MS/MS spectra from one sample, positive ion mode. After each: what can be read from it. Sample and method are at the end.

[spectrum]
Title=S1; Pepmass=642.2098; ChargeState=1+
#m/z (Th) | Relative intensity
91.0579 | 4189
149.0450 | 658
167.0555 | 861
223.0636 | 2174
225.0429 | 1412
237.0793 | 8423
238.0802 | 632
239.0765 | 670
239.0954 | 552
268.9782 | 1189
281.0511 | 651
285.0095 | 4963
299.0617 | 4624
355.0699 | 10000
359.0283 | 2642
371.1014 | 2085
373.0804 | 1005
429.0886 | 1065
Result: Likely siloxane background ion. Estimated probability 0.95. It comes off at 15.2 min.

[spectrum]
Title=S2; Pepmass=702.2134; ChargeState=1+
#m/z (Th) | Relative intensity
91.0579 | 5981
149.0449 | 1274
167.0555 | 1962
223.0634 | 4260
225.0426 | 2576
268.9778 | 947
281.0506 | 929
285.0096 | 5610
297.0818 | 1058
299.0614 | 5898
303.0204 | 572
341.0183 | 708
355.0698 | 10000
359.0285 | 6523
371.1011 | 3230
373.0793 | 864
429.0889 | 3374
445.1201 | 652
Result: Likely siloxane background ion. Estimated probability 0.95. It comes off at 14.2 min.

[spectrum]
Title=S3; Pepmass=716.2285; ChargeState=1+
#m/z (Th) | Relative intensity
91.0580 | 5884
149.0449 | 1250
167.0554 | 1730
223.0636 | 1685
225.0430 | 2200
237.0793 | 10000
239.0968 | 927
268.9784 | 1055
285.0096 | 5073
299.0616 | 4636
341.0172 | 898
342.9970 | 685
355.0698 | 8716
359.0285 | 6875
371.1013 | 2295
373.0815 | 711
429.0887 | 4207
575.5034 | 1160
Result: Likely siloxane background ion. Estimated probability 0.95. It comes off at 15.2 min.

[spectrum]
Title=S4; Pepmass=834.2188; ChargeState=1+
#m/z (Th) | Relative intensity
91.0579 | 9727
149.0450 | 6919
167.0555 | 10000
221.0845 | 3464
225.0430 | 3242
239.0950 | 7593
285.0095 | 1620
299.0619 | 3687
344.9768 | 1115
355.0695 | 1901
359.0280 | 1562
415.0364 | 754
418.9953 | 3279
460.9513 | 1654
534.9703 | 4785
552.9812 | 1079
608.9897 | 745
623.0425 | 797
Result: Likely siloxane background ion. Estimated probability 0.95. It comes off at 15.2 min.

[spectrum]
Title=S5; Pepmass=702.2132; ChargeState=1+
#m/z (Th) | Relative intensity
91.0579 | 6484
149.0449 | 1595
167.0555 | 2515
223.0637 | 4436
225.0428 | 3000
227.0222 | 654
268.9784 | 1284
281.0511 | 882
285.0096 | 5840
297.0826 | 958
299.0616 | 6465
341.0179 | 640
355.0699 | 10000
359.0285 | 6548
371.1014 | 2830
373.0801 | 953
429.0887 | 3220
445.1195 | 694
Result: Likely siloxane background ion. Estimated probability 0.95. It comes off at 15.2 min.

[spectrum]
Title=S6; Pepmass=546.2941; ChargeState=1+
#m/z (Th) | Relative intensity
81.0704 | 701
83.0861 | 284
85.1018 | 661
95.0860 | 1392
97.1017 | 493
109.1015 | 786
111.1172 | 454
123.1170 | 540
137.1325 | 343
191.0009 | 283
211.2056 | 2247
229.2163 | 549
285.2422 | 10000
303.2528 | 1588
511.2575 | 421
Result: Ion formula C23H48NO11S+; adduct and structure open. It comes off at 15.4 min.

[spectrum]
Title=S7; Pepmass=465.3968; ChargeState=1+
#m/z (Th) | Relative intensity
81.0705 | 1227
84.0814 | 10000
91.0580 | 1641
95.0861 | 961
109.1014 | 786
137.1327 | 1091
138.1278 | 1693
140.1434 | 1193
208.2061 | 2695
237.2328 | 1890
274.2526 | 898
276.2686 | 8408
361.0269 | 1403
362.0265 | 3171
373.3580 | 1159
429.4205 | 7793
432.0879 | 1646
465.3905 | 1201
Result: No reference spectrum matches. No confident formula. By mass alone: 140.1434 C9H18N+, 138.1278 C9H16N+, 137.1327 C10H17+, 109.1014 C8H13+, 95.0861 C7H11+, 84.0814 C5H10N+, 81.0705 C6H9+. Commonly read as 84.0814 (lysine or pipecolate immonium), though other structures fit. It comes off at 15.2 min.

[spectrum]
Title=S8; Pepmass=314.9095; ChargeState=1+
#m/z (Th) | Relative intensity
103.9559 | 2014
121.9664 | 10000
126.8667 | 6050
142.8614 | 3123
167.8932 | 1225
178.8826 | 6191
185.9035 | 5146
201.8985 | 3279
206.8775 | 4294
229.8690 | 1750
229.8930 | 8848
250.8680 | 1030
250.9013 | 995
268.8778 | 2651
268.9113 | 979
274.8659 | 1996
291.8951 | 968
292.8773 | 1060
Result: Likely inorganic or metal-containing ion. Estimated probability 0.80. It comes off at 15.4 min.

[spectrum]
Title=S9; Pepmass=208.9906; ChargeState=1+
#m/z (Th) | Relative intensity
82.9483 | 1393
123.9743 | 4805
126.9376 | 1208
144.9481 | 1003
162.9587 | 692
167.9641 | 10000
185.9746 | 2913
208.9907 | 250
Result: Likely inorganic or metal-containing ion. Estimated probability 0.80. It comes off at 15.1 min.

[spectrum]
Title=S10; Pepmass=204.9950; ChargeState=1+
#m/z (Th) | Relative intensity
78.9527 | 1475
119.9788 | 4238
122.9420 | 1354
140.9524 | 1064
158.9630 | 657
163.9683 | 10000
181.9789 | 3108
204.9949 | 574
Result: Likely inorganic or metal-containing ion. Estimated probability 0.80. It comes off at 14.9 min.

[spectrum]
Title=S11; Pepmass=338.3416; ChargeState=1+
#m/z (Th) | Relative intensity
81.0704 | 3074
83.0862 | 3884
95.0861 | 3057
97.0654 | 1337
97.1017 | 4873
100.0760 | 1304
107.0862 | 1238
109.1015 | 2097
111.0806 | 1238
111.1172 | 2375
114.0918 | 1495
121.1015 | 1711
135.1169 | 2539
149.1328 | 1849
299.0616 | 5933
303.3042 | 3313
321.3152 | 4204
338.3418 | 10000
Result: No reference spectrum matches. No confident formula. Precursor loses NH3 to 321.3152. By mass alone: 135.1169 C10H15+, 114.0918 C6H12NO+, 111.1172 C8H15+, 111.0806 C7H11O+, 109.1015 C8H13+, 107.0862 C8H11+, 100.0760 C5H10NO+, 97.1017 C7H13+, 97.0654 C6H9O+, 95.0861 C7H11+, 83.0862 C6H11+, 81.0704 C6H9+. It comes off at 14.6 min.

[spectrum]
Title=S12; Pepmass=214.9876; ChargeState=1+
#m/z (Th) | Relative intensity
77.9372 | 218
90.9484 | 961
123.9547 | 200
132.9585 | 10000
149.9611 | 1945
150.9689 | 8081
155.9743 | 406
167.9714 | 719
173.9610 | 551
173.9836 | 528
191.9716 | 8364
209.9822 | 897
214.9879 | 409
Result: Likely inorganic or metal-containing ion. Estimated probability 0.80. It comes off at 15.5 min.

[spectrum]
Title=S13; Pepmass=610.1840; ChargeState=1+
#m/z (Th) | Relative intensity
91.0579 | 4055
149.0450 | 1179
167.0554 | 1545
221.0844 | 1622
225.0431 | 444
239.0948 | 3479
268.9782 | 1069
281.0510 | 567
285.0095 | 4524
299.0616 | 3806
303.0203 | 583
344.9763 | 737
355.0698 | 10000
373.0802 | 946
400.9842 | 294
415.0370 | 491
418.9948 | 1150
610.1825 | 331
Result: Likely siloxane background ion. Estimated probability 0.95. It comes off at 14.7 min.

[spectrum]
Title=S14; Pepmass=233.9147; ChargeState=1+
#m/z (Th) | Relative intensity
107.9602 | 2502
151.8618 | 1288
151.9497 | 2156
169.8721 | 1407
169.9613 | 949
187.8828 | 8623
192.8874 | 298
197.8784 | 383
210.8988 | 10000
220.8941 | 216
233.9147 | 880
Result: Likely inorganic or metal-containing ion. Estimated probability 0.80. It comes off at 14.9 min.

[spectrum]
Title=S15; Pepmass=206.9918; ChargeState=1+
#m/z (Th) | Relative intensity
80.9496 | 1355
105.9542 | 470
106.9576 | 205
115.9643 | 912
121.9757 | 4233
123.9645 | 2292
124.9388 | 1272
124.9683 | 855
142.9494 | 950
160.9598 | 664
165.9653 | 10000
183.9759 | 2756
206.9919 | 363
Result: Likely inorganic or metal-containing ion. Estimated probability 0.80. It comes off at 15.5 min.

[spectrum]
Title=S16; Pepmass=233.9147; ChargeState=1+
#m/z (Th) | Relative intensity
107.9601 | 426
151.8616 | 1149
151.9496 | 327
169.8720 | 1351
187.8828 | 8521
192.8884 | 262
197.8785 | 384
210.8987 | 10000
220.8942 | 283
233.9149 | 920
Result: Likely inorganic or metal-containing ion. Estimated probability 0.80. It comes off at 14.4 min.

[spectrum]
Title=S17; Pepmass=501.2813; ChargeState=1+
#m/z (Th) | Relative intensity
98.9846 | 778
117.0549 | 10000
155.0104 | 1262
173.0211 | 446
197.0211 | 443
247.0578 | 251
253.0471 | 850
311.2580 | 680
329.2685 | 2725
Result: Tentatively the lipid LPG 16:0;O (C22H45O10P, [M+H]+). Estimated probability 0.75. It comes off at 15.3 min.
Peaks: m/z 98.9846 H4O4P+ | m/z 117.0549 C5H9O3+ | m/z 155.0104 C3H8O5P+ | m/z 173.0211 C3H10O6P+ | m/z 197.0211 C5H10O6P+ | m/z 253.0471 C8H14O7P+ | m/z 311.2580 C19H35O3+ | m/z 329.2685 C19H37O4+

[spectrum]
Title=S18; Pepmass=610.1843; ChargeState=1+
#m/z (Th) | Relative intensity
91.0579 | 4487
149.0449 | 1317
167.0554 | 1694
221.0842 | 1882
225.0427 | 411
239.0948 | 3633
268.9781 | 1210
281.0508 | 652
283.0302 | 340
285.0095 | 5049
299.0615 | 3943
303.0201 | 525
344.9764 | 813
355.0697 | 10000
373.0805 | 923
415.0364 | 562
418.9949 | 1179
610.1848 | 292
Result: Likely siloxane background ion. Estimated probability 0.95. It comes off at 15.2 min.

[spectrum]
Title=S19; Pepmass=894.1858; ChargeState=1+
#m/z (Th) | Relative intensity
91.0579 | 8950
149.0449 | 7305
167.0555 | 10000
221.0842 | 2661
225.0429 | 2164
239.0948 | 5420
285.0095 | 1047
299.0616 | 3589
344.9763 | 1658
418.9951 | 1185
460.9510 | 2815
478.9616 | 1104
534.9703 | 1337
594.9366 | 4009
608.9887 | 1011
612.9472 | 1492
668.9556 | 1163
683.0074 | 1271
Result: Likely siloxane background ion. Estimated probability 0.95. It comes off at 15.2 min.

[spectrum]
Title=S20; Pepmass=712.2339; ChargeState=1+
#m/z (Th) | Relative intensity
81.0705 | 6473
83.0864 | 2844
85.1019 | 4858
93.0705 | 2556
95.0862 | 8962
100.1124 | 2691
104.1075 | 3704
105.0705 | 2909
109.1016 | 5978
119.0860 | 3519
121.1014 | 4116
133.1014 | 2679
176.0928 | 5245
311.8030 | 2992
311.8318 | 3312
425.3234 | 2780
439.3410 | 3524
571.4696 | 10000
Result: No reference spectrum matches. No confident formula. By mass alone: 119.0860 C9H11+, 109.1016 C8H13+, 105.0705 C8H9+, 104.1075 C5H14NO+, 100.1124 C6H14N+, 95.0862 C7H11+, 93.0705 C7H9+, 85.1019 C6H13+, 83.0864 C6H11+, 81.0705 C6H9+. Commonly read as 104.1075 (choline), though other structures fit. It comes off at 15.2 min.

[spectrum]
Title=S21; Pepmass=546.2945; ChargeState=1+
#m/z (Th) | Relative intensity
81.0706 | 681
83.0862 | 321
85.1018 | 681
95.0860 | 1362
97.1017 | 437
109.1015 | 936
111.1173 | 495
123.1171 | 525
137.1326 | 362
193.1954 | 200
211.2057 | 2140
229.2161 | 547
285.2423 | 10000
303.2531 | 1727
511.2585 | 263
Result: Tentatively the lipid SQMG 14:0 (C23H44O11S, [M+NH4]+). Estimated probability 0.67. It comes off at 14.5 min.
Peaks: m/z 81.0706 C6H9+ | m/z 85.1018 C6H13+ | m/z 95.0860 C7H11+ | m/z 97.1017 C7H13+ | m/z 109.1015 C8H13+ | m/z 111.1173 C8H15+ | m/z 123.1171 C9H15+ | m/z 211.2057 C14H27O+ | m/z 229.2161 C14H29O2+ | m/z 285.2423 C17H33O3+ | m/z 303.2531 C17H35O4+

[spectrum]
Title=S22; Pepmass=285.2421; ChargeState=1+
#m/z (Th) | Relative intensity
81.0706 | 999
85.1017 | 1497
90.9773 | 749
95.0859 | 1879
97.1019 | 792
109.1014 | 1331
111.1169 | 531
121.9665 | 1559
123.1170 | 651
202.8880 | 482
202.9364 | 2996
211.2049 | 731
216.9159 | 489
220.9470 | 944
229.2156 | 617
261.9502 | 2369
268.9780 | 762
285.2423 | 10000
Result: Ion formula C17H33O3+; adduct and structure open. It comes off at 15.3 min.

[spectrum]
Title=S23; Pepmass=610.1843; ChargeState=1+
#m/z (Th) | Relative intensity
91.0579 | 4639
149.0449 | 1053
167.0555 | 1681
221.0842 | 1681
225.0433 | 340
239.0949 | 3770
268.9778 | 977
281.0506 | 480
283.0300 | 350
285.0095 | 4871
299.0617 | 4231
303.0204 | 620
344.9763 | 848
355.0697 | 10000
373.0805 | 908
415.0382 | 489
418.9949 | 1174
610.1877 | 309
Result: Likely siloxane background ion. Estimated probability 0.95. It comes off at 14.3 min.

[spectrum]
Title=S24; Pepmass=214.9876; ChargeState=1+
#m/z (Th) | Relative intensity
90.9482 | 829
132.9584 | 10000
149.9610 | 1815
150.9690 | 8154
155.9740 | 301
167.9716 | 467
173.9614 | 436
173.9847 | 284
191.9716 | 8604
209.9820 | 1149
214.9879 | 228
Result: Likely inorganic or metal-containing ion. Estimated probability 0.80. It comes off at 16.2 min.

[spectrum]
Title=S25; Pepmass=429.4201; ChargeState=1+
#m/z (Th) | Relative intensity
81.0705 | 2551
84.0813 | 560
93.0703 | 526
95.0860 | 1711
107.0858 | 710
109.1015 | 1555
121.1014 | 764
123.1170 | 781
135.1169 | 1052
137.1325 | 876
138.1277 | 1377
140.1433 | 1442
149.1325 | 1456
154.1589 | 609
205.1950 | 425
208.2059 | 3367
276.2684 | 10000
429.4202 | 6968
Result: Ion formula C29H53N2+; adduct and structure open. Estimated probability 1.00. It comes off at 15.3 min.
Peaks: m/z 81.0705 C6H9+ | m/z 84.0813 C5H10N+ | m/z 93.0703 C7H9+ | m/z 95.0860 C7H11+ | m/z 107.0858 C8H11+ | m/z 109.1015 C8H13+ | m/z 123.1170 C9H15+ | m/z 135.1169 C10H15+ | m/z 137.1325 C10H17+ | m/z 138.1277 C9H16N+ | m/z 140.1433 C9H18N+ | m/z 149.1325 C11H17+ | m/z 154.1589 C10H20N+ | m/z 205.1950 C15H25+ | m/z 208.2059 C14H26N+ | m/z 429.4202 C29H53N2+ (precursor)

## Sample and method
Source given for the study: environmental samples
Acquired on: Q Exactive
Preparation in this study: Solid-phase extracted (PPL) seawater DOM; native spray infusion with or without metal mix (Fe) addition; Q Exactive.
Study design: Surface seawater dissolved organic matter extracts from the California Current Ecosystem were analysed by native electrospray mass spectrometry. Extracts were measured with and without addition of a metal mix to study metal-binding functional metabolomics.
Treatment: metal mix added
Setting: California Current Ecosystem surface seawater
Material: surface seawater DOM (PPL extract)
Method: native electrospray, Q Exactive
Project: CCE 2017 Functional Metabolomics II (Native Spray - Metal Addition)
MassIVE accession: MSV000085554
